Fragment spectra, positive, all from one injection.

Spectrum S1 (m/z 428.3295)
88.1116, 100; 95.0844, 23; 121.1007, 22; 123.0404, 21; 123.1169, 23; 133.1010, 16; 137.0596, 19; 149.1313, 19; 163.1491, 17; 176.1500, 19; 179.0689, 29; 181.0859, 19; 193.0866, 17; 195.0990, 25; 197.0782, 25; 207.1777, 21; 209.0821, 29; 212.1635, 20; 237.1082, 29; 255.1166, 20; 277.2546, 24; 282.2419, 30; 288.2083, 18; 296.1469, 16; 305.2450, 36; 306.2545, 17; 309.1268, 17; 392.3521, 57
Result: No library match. No confident formula. Neutral losses: HCl to 392.3521. Low-mass fragments fit 133.1010 C10H13+, 123.1169 C9H15+, 88.1116 C5H14N+. Elutes at 616 s.

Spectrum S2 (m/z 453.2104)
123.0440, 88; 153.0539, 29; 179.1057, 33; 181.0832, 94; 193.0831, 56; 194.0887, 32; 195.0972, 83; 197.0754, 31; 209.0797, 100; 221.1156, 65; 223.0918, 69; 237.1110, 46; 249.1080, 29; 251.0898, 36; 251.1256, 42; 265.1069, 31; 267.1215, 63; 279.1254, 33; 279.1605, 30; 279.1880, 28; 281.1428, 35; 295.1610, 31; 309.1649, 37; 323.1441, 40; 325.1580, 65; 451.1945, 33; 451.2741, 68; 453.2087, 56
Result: Fragments: 267.1215 C12H20NaO5+, 251.1256 C12H20NaO4+, 221.1156 C11H18NaO3+, 193.0831 C9H14NaO3+, 181.0832 C8H14NaO3+, 123.0440 C7H7O2+. Tentative composition C21H34NaO9+. Elutes at 647 s.

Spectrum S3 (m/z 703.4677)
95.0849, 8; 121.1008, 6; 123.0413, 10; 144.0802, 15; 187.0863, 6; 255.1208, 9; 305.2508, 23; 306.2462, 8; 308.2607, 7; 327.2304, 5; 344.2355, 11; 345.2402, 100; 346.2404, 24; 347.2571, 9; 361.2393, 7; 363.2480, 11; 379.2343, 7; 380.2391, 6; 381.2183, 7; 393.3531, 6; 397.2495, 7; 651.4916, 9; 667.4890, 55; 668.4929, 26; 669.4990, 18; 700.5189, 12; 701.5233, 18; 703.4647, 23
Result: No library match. No confident formula. Neutral losses: HCl to 667.4890. Low-mass fragments fit 121.1008 C9H13+. Elutes at 590 s.

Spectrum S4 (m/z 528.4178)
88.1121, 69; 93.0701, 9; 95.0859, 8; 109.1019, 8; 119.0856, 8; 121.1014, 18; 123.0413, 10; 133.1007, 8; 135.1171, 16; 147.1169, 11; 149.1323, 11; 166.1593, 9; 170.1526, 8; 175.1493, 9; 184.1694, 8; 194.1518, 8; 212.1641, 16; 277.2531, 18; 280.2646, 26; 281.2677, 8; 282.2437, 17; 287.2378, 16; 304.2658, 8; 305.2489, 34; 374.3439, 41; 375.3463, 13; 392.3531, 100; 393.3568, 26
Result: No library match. No confident formula. Low-mass fragments fit 135.1171 C10H15+, 121.1014 C9H13+, 88.1121 C5H14N+. Elutes at 614 s.

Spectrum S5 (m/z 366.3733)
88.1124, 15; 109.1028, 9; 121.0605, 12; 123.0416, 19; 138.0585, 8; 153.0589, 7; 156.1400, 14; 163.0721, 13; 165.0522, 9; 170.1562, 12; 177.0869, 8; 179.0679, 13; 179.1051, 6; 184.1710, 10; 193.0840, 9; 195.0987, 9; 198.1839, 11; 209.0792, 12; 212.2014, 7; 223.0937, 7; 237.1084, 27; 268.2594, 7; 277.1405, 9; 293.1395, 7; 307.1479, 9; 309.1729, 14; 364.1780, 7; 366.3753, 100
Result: Ion formula C24H48NO+; adduct and structure open. A better scan would help confirm this. Elutes at 591 s.

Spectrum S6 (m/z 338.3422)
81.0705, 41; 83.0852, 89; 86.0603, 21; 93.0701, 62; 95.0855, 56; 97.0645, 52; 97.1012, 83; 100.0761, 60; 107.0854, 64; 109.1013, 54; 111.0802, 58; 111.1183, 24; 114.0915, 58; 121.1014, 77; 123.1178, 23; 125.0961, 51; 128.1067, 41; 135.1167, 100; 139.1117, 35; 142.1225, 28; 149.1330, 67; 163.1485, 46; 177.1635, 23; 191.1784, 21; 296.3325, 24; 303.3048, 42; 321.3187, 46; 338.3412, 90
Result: Fragment formulas: 135.1167 C10H15+, 97.1012 C7H13+, 83.0852 C6H11+. Ion C22H44NO+, likely [M+H]+ of C22H43NO; structure open. Elutes at 591 s.

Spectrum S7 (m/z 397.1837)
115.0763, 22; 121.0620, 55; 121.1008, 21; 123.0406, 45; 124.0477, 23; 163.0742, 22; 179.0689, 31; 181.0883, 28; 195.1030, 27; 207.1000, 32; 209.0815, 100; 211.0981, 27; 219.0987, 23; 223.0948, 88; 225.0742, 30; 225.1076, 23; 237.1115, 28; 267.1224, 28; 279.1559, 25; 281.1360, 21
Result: Ion C18H30NaO8+, likely [M+Na]+ of C18H30O8; structure open. A better scan would help confirm this. Elutes at 586 s.

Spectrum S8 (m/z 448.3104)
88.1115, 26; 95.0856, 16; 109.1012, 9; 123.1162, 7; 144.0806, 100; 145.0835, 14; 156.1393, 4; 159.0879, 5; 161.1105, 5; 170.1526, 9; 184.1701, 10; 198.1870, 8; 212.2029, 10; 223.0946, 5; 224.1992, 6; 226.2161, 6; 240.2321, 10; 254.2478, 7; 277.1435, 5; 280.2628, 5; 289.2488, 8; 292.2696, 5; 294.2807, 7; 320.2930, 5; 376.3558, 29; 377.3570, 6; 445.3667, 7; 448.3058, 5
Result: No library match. No confident formula. Low-mass fragments fit 109.1012 C8H13+, 95.0856 C7H11+. Elutes at 574 s.

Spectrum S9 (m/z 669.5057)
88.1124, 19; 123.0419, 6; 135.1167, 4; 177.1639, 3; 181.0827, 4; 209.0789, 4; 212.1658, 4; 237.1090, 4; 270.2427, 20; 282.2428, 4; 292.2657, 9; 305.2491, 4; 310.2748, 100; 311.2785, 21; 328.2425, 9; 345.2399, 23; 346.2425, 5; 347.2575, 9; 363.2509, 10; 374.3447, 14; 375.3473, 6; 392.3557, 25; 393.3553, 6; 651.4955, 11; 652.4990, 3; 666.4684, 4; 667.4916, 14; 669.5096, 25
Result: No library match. No confident formula. Neutral losses: H2O to 651.4955. Low-mass fragments fit 88.1124 C5H14N+. Elutes at 606 s.

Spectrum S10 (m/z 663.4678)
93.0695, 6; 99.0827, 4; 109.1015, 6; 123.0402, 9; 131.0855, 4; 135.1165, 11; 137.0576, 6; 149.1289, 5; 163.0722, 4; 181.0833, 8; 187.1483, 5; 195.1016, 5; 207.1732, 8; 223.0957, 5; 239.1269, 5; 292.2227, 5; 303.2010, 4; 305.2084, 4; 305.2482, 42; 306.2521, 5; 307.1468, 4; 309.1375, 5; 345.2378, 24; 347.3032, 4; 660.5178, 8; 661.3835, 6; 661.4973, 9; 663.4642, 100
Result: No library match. No confident formula. Low-mass fragments fit 135.1165 C10H15+, 109.1015 C8H13+, 93.0695 C7H9+. Elutes at 588 s.

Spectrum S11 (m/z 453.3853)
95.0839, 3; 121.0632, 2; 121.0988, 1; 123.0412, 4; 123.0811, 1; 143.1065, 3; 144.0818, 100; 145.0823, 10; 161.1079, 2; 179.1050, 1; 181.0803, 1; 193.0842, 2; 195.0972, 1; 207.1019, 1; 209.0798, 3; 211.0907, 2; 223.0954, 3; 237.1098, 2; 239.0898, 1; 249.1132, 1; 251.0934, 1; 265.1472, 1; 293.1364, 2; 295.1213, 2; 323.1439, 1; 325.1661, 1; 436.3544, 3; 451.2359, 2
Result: Tentative composition C30H49N2O+. A better scan would help confirm this. Elutes at 581 s.

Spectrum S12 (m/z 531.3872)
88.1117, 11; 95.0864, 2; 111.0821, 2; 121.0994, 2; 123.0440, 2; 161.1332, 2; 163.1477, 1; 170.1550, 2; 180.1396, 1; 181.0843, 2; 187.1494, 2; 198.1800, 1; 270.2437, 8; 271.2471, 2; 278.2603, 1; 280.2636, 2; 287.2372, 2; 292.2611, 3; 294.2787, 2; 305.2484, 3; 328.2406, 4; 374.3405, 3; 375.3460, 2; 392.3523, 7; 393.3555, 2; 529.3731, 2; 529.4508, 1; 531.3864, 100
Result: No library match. No confident formula. Low-mass fragments fit 123.0440 C7H7O2+, 88.1117 C5H14N+. Elutes at 620 s.

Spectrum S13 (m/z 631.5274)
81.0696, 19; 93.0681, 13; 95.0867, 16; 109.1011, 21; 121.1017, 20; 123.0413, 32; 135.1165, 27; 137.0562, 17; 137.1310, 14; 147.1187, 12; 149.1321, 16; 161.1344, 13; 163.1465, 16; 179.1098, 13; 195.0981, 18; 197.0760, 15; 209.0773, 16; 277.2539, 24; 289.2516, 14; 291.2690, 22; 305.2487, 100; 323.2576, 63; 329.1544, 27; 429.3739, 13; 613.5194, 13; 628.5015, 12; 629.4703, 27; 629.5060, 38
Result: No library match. No confident formula. Low-mass fragments fit 135.1165 C10H15+, 121.1017 C9H13+, 109.1011 C8H13+. Elutes at 603 s.

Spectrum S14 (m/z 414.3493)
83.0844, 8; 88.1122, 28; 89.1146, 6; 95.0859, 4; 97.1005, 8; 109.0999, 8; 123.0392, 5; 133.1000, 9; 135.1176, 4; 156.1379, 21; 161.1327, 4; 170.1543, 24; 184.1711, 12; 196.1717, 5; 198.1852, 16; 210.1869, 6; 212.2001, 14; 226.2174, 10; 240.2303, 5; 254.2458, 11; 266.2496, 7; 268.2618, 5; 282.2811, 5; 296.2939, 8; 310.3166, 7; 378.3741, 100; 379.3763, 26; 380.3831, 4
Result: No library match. No confident formula. Low-mass fragments fit 170.1543 C10H20NO+, 88.1122 C5H14N+. Elutes at 584 s.

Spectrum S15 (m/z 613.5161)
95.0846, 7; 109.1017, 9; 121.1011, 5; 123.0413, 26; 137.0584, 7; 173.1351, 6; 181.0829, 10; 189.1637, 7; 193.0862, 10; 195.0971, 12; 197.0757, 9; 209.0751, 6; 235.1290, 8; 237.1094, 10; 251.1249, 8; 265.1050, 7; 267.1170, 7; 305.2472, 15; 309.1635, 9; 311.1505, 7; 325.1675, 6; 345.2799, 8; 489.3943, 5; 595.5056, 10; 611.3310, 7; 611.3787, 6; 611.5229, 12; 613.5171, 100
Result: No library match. No confident formula. Neutral losses: H2O to 595.5056. Low-mass fragments fit 121.1011 C9H13+, 109.1017 C8H13+. Elutes at 642 s.

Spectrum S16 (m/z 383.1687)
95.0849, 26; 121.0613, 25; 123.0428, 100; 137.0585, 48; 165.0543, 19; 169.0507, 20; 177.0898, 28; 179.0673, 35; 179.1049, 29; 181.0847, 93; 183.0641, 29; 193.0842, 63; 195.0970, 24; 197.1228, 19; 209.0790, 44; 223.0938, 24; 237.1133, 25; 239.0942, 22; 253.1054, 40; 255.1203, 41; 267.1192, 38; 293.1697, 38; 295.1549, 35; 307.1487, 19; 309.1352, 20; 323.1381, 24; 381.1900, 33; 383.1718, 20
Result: Fragments: 295.1549 C16H23O5+, 255.1203 C11H20NaO5+, 253.1054 C11H18NaO5+, 209.0790 C9H14NaO4+, 193.0842 C9H14NaO3+, 179.0673 C8H12NaO3+. Tentative composition C17H28NaO8+. Elutes at 633 s.

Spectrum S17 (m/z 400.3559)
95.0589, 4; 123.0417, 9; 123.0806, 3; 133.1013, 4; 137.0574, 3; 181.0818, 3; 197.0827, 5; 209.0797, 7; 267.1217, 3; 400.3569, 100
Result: Ion formula C25H47NNaO+; adduct and structure open. Another ion of the same compound would help confirm this. Elutes at 581 s.

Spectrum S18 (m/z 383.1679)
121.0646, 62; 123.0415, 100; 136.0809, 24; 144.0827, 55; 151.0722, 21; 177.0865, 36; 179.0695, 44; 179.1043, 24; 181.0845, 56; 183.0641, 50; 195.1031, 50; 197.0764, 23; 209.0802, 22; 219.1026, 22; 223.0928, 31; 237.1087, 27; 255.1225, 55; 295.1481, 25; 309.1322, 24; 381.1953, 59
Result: Tentative composition C17H28NaO8+. A better scan would help confirm this. Elutes at 600 s.

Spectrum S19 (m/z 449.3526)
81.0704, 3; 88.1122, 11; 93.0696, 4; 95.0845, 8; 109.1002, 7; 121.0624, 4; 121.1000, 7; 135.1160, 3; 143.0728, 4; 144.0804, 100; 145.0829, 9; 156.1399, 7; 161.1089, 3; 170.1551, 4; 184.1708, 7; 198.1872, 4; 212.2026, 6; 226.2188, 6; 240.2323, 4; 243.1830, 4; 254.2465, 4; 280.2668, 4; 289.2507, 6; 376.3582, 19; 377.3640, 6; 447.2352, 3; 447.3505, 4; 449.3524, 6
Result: Fragment formulas: 93.0696 C7H9+, 88.1122 C5H14N+. Ion C30H45N2O+, likely [M+H]+ of C30H44N2O; structure open. Class: Indoles and derivatives. Elutes at 573 s.

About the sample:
Instrument: maXis
Method: LC-MS/MS positive mode, maXis Q-ToF
Run type: standard
Material: synthetic N-acyl amide mixture from C20:2 fatty acid
Study: Synthetic mixtures of acyl amides
